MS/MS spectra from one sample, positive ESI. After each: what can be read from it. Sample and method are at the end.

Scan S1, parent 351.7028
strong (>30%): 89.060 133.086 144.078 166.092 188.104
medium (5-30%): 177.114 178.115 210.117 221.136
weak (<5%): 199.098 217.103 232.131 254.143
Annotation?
Fragments with one fitting formula: 133.086 C6H13O3+, 89.060 C4H9O2+. RT = 196 s

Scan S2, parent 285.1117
strong (>30%): 225.091 [C15H13O2+] 267.102 [C17H15O3+] 285.112 [precursor]
medium (5-30%): 107.049 [C7H7O+] 119.052 131.047 145.068 161.056 179.082 181.067 182.075 195.078 197.097 [C14H13O+] 202.076 207.084 208.087 210.066 223.073 226.090 239.106 [C16H15O2+] 249.091 [C17H13O2+] 261.049 268.108 283.179
weak (<5%): 173.061 190.079 193.101 [C15H13+] 215.125
What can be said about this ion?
Ion formula C17H17O4+; adduct and structure open. A better scan would help confirm this. Estimated probability 0.93. RT = 197 s

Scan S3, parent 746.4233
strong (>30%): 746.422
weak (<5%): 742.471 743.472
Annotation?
Ion formula probably C32H66NaO17+. What was isolated is the M+1 isotope of that ion. RT = 199 s

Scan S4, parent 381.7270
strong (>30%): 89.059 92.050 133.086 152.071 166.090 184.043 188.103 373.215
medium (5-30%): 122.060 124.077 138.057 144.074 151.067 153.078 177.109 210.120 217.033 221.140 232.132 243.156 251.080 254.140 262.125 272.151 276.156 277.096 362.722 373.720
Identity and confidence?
Fragments with one fitting formula: 152.071 C8H10NO2+, 133.086 C6H13O3+, 124.077 C7H10NO+, 122.060 C7H8NO+, 92.050 C6H6N+, 89.059 C4H9O2+. RT = 200 s

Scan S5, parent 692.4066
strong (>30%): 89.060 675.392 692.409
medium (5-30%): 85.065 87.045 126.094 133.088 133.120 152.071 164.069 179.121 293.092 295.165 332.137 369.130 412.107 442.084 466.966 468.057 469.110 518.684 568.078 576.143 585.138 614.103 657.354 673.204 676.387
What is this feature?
Ion formula C30H62NO16+; adduct and structure open. A better scan would help confirm this. RT = 191 s

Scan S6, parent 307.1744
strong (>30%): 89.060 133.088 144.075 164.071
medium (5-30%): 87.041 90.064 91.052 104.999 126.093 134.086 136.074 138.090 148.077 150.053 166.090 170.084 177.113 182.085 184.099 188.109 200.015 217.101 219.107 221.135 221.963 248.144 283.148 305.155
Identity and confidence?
Fragments with one fitting formula: 89.060 C4H9O2+. RT = 188 s

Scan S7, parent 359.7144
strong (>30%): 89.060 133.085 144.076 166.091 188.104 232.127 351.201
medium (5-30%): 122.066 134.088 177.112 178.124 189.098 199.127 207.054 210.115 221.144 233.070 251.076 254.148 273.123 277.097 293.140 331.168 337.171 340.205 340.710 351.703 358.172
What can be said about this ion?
Fragments with one fitting formula: 144.076 C5H10N3O2+, 89.060 C4H9O2+. RT = 196 s

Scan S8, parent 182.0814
strong (>30%): 136.077 [C8H10NO+] 164.071 [C9H10NO2+] 182.081 [precursor]
medium (5-30%): 79.055 [C6H7+] 81.065 97.971 99.081 [C6H11O+] 123.080 [C8H11O+] 125.021 135.092 137.080 139.964 141.957 143.975 164.135 165.073 170.066
weak (<5%): 113.963
Best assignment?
C9H12NO3+; most likely C9H11NO3 as [M+H]+. No structure assigned. A better scan would help confirm this. Estimated probability 0.84. RT = 191 s

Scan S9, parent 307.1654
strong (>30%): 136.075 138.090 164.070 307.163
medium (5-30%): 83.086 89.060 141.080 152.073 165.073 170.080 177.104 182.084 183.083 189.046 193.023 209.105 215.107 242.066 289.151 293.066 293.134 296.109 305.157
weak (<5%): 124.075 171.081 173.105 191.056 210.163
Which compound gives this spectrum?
Ion formula probably C16H23N2O4+. A better scan would help confirm this. RT = 186 s

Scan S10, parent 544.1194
strong (>30%): 368.087 544.119 [precursor]
medium (5-30%): 89.060 [C4H9O2+] 122.060 [C7H8NO+] 133.086 [C6H13O3+] 152.071 [C8H10NO2+] 177.112 184.042 [C5H8F2NO4+] 185.051 [C11H6FN2+] 366.073 369.090
weak (<5%): 335.107 367.075 370.085 542.104
What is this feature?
[M+H]+ of C22H23F2N3O9S; a weak lead is COc1ccnc(CSc2nc3cc(OC(F)F)ccc3n2C2OC(C(=O)O)C(O)C(O)C2O)c1OC or something close to it. A better scan would help confirm this. Estimated probability 0.51. RT = 185 s.
Candidates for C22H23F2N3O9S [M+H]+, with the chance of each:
  COc1ccnc(CSc2nc3cc(OC(F)F)ccc3n2C2OC(C(=O)O)C(O)C(O)C2O)c1OC 0.25
  COc1ccnc(CSc2nc3ccc(OC(F)F)cc3n2C2OC(C(=O)O)C(O)C(O)C2O)c1OC (in silico) 0.04
  not listed 0.71

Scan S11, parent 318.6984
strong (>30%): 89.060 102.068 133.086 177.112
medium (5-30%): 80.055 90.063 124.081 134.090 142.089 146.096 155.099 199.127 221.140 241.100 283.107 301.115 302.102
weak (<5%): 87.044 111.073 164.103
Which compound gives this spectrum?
Fragments with one fitting formula: 89.060 C4H9O2+. RT = 192 s

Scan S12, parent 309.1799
strong (>30%): 126.092 [C7H12NO+] 291.171 [C16H23N2O3+] 309.181 [precursor]
medium (5-30%): 83.087 109.102 [C8H13+] 124.077 127.095 138.091 [C8H12NO+] 166.085 217.044 292.175 297.066 307.109
weak (<5%): 148.067 289.096
Annotation?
C16H25N2O4+; most likely C16H24N2O4 as [M+H]+. No structure assigned. A better scan would help confirm this. Estimated probability 0.72. RT = 201 s

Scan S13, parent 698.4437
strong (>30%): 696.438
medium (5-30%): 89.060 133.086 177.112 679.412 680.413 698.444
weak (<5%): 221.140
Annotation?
Fragments with one fitting formula: 133.086 C6H13O3+, 89.060 C4H9O2+. RT = 196 s

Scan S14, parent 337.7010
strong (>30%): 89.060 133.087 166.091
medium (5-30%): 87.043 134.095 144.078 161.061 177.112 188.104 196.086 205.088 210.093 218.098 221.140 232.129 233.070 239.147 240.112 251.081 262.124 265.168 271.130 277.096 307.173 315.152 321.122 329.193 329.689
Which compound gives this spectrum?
Fragments with one fitting formula: 133.087 C6H13O3+, 89.060 C4H9O2+, 87.043 C4H7O2+. RT = 192 s

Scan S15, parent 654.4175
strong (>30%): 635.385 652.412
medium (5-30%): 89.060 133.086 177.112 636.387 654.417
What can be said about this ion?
[M+NH4]+ of C28H58O15, probably HO-PEG14-OH, OCCOCCOCCOCCOCCOCCOCCOCCOCCOCCOCCOCCOCCOCCO. What was isolated is the M+2 isotope of that ion. Estimated probability 0.73. RT = 191 s

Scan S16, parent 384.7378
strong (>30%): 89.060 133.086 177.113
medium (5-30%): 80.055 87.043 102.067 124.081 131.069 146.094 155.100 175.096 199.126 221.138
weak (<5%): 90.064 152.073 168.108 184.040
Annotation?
Fragments with one fitting formula: 133.086 C6H13O3+, 89.060 C4H9O2+. RT = 202 s

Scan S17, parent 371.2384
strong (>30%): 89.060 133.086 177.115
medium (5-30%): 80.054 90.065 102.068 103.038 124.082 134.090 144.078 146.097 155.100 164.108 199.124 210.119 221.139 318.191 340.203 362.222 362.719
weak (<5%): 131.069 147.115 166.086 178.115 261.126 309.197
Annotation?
Fragments with one fitting formula: 164.108 C10H14NO+, 146.097 C10H12N+, 89.060 C4H9O2+. RT = 200 s

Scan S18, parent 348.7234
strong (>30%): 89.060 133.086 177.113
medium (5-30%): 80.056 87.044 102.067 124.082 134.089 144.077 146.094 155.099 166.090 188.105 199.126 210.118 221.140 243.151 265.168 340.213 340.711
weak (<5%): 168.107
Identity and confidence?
Fragments with one fitting formula: 144.077 C5H10N3O2+, 133.086 C6H13O3+, 89.060 C4H9O2+, 87.044 C4H7O2+. RT = 196 s

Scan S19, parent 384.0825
strong (>30%): 152.072 [C5H11FNO3+] 384.083 [precursor]
medium (5-30%): 92.051 122.061 [C4H9FNO2+] 138.054 184.043 382.186
weak (<5%): 92.948 107.036 126.098 140.071 153.078 177.114 179.011 202.053 [C8H12NO3S+] 202.162 203.147 217.115 232.020 294.745 304.145 305.186 333.089 336.087 350.674 351.104 359.182 372.685
Which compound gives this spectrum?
[M+H]+ of C16H15F2N3O4S; best candidate, uncertain: Pantoprazole, COc1ccnc(CS(=O)c2nc3cc(OC(F)F)ccc3[nH]2)c1OC. Class: Benzimidazoles. Estimated probability 0.56. RT = 195 s.
Candidates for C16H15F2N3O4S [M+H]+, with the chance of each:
  Pantoprazole, COc1ccnc(CS(=O)c2nc3cc(OC(F)F)ccc3[nH]2)c1OC 0.56
  COc1cc[n+]([O-])c(CSc2nc3ccc(OC(F)F)cc3[nH]2)c1OC 0.04
  not listed 0.40

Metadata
Organism or sample type: Homo sapiens
MS platform: maXis impact HD
This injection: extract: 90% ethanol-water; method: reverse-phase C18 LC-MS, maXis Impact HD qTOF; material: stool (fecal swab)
Project: American Gut Phase 1 - Metabolomics
